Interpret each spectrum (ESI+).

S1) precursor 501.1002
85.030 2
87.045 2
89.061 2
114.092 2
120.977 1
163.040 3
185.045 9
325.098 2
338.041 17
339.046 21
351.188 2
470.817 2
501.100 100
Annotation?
C22H22NaO12+; most likely C22H22O12 as [M+Na]+. No structure assigned. A better scan would help confirm this. Retention time: 2.8 min.
Possible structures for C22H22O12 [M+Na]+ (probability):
0.09 Isorhamnetin-3-O-glucoside, COc1cc(-c2oc3cc(O)cc(O)c3c(=O)c2OC2OC(CO)C(O)C(O)C2O)ccc1O
0.08 Rhamnetin 3-galactoside, COc1cc(O)c2c(=O)c(OC3OC(CO)C(O)C(O)C3O)c(-c3ccc(O)c(O)c3)oc2c1
0.83 something else
Peak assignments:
87.045 C4H7O2+
120.977 C2HO6+
163.040 C9H7O3+
185.045 C8H9O5+
338.041 C16H11NaO7+•
501.100 precursor

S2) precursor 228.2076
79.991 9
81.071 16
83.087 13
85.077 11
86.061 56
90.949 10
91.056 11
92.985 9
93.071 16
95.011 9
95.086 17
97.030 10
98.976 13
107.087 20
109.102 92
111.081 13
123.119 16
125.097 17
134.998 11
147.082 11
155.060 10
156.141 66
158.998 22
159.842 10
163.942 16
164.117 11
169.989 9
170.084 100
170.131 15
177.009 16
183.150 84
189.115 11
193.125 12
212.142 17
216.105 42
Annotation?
Tentative composition C12H26N3O+. A better scan would help confirm this. Retention time: 2.8 min.

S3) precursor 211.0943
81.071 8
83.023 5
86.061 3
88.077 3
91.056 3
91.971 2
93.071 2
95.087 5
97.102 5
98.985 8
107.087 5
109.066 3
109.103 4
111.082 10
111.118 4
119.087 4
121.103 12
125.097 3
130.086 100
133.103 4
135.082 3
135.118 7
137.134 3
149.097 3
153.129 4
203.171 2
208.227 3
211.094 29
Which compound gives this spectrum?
Tentative composition C9H16NaO4+. This spectrum alone may not be enough to confirm it. Much of the strong signal is not assigned to this ion. Retention time: 2.8 min.

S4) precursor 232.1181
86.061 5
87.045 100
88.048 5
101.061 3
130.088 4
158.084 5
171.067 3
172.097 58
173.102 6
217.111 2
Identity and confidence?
[M+H]+ of C10H17NO5; best candidate, uncertain: 2-[acetyl(2-acetyloxyethyl)amino]ethyl acetate, CC(=O)OCCN(CCOC(C)=O)C(C)=O. Likely class: Carboxylic acids and derivatives. Retention time: 2.8 min.
Possible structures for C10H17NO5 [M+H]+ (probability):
0.52 2-[acetyl(2-acetyloxyethyl)amino]ethyl acetate, CC(=O)OCCN(CCOC(C)=O)C(C)=O
0.48 something else
Peak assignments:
87.045 C4H7O2+
172.097 C8H14NO3+ loss of C2H4O2

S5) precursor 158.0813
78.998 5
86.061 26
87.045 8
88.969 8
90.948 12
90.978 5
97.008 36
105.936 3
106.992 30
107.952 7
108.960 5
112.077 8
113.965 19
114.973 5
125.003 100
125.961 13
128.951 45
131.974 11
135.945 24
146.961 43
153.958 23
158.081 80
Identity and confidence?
The ion is C7H12NO3+. This ion alone may not settle the call. Much of the strong signal is not assigned to this ion. Retention time: 2.8 min.

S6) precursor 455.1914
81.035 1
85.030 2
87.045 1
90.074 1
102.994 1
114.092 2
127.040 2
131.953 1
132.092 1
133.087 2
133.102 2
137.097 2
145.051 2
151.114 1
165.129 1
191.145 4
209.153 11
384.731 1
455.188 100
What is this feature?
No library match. No confident formula. By mass alone: 145.051 C7H5N4+, 133.087 C6H13O3+. Possible markers: 133.087 (polyethylene glycol unit). Retention time: 2.8 min.

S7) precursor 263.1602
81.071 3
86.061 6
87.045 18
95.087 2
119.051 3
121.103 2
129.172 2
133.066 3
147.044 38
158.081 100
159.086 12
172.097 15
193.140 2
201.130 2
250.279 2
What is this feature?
Tentative composition C11H23N2O5+. This ion alone may not settle the call. Retention time: 2.8 min.
Peak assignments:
86.061 C4H8NO+
158.081 C7H12NO3+
172.097 C8H14NO3+ loss of C3H9NO2

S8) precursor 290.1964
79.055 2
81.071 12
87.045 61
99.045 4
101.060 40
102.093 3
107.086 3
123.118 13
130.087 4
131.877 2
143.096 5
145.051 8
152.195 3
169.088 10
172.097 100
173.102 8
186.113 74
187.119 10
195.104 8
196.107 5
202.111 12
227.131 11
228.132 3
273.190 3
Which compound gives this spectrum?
Tentative composition C14H28NO5+. Retention time: 2.9 min.
Peak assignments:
87.045 C4H7O2+
101.060 C5H9O2+
172.097 C8H14NO3+
186.113 C9H16NO3+

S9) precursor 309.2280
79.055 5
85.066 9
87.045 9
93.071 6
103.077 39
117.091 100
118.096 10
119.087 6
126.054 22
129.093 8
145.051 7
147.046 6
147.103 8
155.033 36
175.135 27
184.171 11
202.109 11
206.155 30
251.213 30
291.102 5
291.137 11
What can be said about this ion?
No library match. No confident formula. By mass alone: 117.091 C6H13O2+. Retention time: 2.9 min.

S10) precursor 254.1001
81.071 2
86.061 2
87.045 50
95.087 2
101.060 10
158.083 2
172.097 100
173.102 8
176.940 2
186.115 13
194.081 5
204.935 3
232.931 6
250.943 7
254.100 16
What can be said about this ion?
[M+Na]+ of C10H17NO5; best candidate, uncertain: 2-[acetyl(2-acetyloxyethyl)amino]ethyl acetate, CC(=O)OCCN(CCOC(C)=O)C(C)=O. Likely class: Carboxylic acids and derivatives. Retention time: 2.9 min.
Possible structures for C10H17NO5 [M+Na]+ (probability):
0.63 2-[acetyl(2-acetyloxyethyl)amino]ethyl acetate, CC(=O)OCCN(CCOC(C)=O)C(C)=O
0.37 something else
Peak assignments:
87.045 C4H7O2+
101.060 C5H9O2+
172.097 C8H14NO3+ loss of C2H3NaO2
194.081 C10H12NO3+ loss of H5NaO2
254.100 precursor

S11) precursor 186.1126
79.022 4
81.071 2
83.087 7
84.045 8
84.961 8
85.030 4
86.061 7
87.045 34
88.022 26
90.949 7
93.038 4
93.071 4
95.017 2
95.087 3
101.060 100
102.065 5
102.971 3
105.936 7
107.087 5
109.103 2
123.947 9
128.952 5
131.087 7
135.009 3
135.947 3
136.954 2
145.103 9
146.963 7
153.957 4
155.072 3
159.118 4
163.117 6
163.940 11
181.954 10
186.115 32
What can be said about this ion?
Tentative composition C9H16NO3+. Retention time: 2.9 min.
Peak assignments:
84.045 C4H6NO+
93.071 C7H9+ loss of C2H7NO3
101.060 C5H9O2+ loss of C4H7NO
186.115 precursor

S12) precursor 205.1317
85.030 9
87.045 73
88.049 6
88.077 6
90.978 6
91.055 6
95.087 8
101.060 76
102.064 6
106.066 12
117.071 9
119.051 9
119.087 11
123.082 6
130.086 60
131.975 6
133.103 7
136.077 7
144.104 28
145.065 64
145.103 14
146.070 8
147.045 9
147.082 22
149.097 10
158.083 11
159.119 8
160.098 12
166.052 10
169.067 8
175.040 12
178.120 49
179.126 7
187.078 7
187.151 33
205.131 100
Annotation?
The ion is C10H18N2NaO+. A better scan would help confirm this. Much of the strong signal is not assigned to this ion. Retention time: 2.9 min.

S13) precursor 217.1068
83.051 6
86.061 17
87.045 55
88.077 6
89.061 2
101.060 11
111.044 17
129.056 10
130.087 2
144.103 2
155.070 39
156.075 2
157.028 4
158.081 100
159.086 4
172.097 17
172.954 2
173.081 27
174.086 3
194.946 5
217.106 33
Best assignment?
The ion is C10H17O5+. Possibly formed in the source. Retention time: 2.9 min.
Peak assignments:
87.045 C4H7O2+
101.060 C5H9O2+
111.044 C6H7O2+
155.070 C8H11O3+ loss of C2H6O2
173.081 C8H13O4+ loss of C2H4O
217.106 precursor

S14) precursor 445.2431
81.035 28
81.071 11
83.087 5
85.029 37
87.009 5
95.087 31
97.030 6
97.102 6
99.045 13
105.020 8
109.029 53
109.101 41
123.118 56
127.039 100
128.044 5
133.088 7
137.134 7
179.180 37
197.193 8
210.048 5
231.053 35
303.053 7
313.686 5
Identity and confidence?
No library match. No confident formula. By mass alone: 137.134 C10H17+, 127.039 C6H7O3+, 109.101 C8H13+, 109.029 C6H5O2+, 99.045 C5H7O2+, 85.029 C4H5O2+. Retention time: 2.9 min.

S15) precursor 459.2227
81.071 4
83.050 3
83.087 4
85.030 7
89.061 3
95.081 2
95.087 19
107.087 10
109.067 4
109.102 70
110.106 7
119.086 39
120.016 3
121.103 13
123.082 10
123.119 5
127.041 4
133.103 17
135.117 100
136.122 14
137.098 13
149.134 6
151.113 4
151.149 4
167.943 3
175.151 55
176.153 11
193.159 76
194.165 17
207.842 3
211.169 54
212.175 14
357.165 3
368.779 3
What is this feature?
C22H35O10+; most likely C22H34O10 as [M+H]+. No structure assigned. A better scan would help confirm this. Retention time: 3.0 min.
Peak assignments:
85.030 C4H5O2+
107.087 C8H11+
109.102 C8H13+
119.086 C9H11+
135.117 C10H15+
151.149 C11H19+
193.159 C13H21O+
211.169 C13H23O2+

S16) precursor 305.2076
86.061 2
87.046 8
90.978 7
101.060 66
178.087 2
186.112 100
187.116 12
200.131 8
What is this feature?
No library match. Ranked ion formulas (unconfirmed): C14H29N2O5+ 0.43. By mass alone: 101.060 C5H9O2+. Retention time: 3.0 min.

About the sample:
Organism: Zea mays
Acquired on: Q-Exactive
Health: infected
Method: Q-Exactive LC-MS/MS
Data set: 3D-Maize I
Repository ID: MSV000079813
